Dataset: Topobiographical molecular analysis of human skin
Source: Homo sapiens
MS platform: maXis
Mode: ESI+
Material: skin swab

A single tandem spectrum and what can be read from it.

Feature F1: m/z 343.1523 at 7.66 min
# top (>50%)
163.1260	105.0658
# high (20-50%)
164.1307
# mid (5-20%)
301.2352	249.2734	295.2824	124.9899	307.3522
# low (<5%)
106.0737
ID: Ion formula C20H23O5+; adduct and structure open. This scan alone may not settle the call. Some main peaks are unassigned, so the spectrum may be mixed.
